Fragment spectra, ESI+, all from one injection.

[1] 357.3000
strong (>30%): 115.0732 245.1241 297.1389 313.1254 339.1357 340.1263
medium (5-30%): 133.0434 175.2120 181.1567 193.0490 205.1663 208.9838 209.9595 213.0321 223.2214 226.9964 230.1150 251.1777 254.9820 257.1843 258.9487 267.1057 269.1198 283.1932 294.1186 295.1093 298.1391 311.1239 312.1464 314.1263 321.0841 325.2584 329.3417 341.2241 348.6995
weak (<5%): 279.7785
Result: Best ion formula, uncertain: C21H41O4+. A better scan would help confirm this. Some main peaks are unassigned, so the spectrum may be mixed. Eluted at 43 s.

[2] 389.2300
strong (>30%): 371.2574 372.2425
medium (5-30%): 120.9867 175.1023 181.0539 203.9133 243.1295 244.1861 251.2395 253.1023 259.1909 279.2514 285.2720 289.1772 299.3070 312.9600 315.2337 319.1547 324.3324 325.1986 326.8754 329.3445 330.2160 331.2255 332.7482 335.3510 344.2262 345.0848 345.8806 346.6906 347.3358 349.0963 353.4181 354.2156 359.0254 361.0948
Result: Best ion formula, uncertain: C21H34NaO5+. A better scan would help confirm this. Some main peaks are unassigned, so the spectrum may be mixed. Eluted at 122 s.

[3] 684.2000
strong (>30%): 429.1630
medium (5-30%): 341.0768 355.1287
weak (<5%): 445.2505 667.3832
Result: Likely siloxane background ion. A better scan would help confirm this. Eluted at 135 s.

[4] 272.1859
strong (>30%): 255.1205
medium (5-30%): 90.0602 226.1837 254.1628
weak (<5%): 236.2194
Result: Best ion formula, uncertain: C14H26NO4+. A better scan would help confirm this. Some main peaks are unassigned, so the spectrum may be mixed. Eluted at 174 s.

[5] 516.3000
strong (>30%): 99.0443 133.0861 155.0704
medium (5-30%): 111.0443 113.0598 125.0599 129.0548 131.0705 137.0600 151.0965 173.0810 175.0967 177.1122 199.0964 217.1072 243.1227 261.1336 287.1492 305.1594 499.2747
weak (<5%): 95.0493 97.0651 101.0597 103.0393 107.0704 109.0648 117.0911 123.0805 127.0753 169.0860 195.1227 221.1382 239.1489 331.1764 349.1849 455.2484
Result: C22H46NO12+; most likely C22H42O12 as [M+NH4]+. No structure assigned. Eluted at 182 s.
Fragment ions: 499.2747: C22H43O12+ (loss of NH3); 261.1336: C12H21O6+; 243.1227: C12H19O5+; 239.1489: C10H23O6+; 217.1072: C10H17O5+; 199.0964: C10H15O4+; 177.1122: C8H17O4+; 175.0967: C8H15O4+; 173.0810: C8H13O4+; 169.0860: C9H13O3+; 155.0704: C8H11O3+; 151.0965: C6H15O4+; 137.0600: C8H9O2+; 133.0861: C6H13O3+; 131.0705: C6H11O3+; 129.0548: C6H9O3+; 125.0599: C7H9O2+; 113.0598: C6H9O2+; 111.0443: C6H7O2+; 99.0443: C5H7O2+
Structure candidates for C22H42O12 [M+NH4]+, most likely first: OCCOCCOCCOCCOC1COC2C(OCCOCCOCCOCCO)COC12: 0.11; O=C(CCCCC(=O)OCCOCCOCCOCCO)OCCOCCOCCOCCO: 0.05; none of these: 0.84

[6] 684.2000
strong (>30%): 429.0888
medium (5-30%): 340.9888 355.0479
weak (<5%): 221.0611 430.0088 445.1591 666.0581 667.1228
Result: Likely siloxane background ion. A better scan would help confirm this. Eluted at 207 s.

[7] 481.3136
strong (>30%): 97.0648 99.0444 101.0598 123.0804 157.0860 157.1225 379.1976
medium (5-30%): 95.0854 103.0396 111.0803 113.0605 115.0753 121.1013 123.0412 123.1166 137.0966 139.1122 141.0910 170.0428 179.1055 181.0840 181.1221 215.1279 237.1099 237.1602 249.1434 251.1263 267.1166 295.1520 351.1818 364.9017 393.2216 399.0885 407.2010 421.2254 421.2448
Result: By mass alone: 123.1166 C9H15+, 121.1013 C9H13+, 113.0605 C6H9O2+, 103.0396 C4H7O3+, 95.0854 C7H11+. Eluted at 302 s.

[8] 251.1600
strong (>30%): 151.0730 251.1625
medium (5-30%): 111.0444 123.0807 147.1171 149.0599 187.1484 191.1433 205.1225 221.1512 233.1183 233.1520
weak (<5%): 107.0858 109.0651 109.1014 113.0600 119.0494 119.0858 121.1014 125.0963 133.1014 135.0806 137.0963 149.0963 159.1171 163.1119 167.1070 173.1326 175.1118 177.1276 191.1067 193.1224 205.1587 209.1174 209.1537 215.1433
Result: Best ion formula, uncertain: C10H23N2O5+. This spectrum alone may not be enough to confirm it. Eluted at 308 s.

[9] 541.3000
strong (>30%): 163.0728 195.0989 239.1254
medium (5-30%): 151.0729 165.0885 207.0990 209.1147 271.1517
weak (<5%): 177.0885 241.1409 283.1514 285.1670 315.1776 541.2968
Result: Tentative formulas, best first: C26H46NaO10+ (100% of fragment height). Eluted at 313 s.

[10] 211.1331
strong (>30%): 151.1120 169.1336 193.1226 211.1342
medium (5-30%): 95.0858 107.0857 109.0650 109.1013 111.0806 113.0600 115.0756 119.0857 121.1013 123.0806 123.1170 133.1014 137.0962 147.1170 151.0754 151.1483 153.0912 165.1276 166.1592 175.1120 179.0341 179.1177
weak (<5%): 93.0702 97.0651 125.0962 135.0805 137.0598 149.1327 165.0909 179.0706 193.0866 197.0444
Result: C12H19O3+; most likely C12H18O3 as [M+H]+. No structure assigned. Eluted at 331 s.
Fragment ions: 211.1342: precursor; 193.1226: C12H17O2+ (loss of H2O); 175.1120: C12H15O+ (loss of 2 H2O); 165.1276: C11H17O+ (loss of CH2O2); 165.0909: C10H13O2+ (loss of C2H6O); 153.0912: C9H13O2+ (loss of C3H6O); 151.1120: C10H15O+ (loss of C2H4O2); 151.0754: C9H11O2+ (loss of C3H8O); 149.1327: C11H17+ (loss of CH2O3); 147.1170: C11H15+ (loss of CH2O2 + H2O); 137.0962: C9H13O+ (loss of C3H6O2); 135.0805: C9H11O+ (loss of C3H8O2); 133.1014: C10H13+ (loss of C2H6O3); 125.0962: C8H13O+ (loss of C4H6O2); 123.1170: C9H15+ (loss of C3H4O3); 123.0806: C8H11O+ (loss of C4H8O2); 121.1013: C9H13+ (loss of C3H6O3); 119.0857: C9H11+ (loss of C3H8O3); 115.0756: C6H11O2+ (loss of C6H8O); 113.0600: C6H9O2+ (loss of C6H10O); 111.0806: C7H11O+; 109.1013: C8H13+; 109.0650: C7H9O+; 107.0857: C8H11+; 97.0651: C6H9O+; 95.0858: C7H11+; 93.0702: C7H9+

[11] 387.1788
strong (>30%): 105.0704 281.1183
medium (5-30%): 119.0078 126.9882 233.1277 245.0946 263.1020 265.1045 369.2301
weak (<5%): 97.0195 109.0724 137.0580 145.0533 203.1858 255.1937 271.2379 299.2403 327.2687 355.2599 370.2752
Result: C22H27O6+; most likely C22H26O6 as [M+H]+. No structure assigned. A better scan would help confirm this. Eluted at 379 s.
Fragment ions: 281.1183: C18H17O3+; 105.0704: C8H9+
Structure candidates for C22H26O6 [M+H]+, most likely first: Cc1ccc(C2OC3COC(c4ccc(C)cc4)OC3C(C(O)CO)O2)cc1: 0.33; none of these: 0.67

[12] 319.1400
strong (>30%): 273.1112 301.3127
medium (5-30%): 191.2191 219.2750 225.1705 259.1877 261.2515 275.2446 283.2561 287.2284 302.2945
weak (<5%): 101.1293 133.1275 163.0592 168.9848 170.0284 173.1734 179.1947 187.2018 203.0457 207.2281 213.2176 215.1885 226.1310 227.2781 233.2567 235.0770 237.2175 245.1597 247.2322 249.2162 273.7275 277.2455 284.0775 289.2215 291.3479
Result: Best ion formula, uncertain: C14H23O8+. A better scan would help confirm this. Eluted at 395 s.

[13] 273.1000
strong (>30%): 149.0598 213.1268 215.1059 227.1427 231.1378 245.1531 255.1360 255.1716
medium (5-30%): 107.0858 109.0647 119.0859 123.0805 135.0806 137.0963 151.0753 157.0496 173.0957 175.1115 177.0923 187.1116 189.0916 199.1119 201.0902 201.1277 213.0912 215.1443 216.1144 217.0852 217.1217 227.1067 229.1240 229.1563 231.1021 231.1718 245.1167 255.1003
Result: By mass alone: 119.0859 C9H11+, 107.0858 C8H11+. Eluted at 398 s.

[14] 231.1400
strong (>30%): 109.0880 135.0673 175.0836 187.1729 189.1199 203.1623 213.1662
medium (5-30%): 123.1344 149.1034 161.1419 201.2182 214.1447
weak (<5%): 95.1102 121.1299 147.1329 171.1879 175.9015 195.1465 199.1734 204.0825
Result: Best ion formula, uncertain: C15H19O2+. A better scan would help confirm this. Some main peaks are unassigned, so the spectrum may be mixed. Eluted at 411 s.

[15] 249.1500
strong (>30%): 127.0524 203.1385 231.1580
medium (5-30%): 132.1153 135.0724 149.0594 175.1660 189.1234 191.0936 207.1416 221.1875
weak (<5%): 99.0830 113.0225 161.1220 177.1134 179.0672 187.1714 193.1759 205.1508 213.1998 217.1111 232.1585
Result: Composition C15H21O3+; not identified further. A better scan would help confirm this. Some main peaks are unassigned, so the spectrum may be mixed. Eluted at 424 s.

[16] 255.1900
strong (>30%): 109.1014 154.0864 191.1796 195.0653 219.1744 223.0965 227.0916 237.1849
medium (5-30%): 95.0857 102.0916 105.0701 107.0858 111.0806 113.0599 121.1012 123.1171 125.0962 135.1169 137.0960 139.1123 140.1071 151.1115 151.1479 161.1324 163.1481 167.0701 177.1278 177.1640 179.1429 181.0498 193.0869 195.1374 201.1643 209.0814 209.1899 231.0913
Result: By mass alone: 163.1481 C12H19+, 151.1479 C11H19+, 135.1169 C10H15+, 123.1171 C9H15+, 121.1012 C9H13+, 109.1014 C8H13+, 107.0858 C8H11+, 95.0857 C7H11+. Eluted at 428 s.

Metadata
Source: Homo sapiens
Instrument: LTQ Orbitrap Velos
Time: 24 h
Material: primary lung fibroblasts
Method: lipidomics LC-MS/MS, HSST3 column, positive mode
Treatment: icMERS-CoV infection
Dataset: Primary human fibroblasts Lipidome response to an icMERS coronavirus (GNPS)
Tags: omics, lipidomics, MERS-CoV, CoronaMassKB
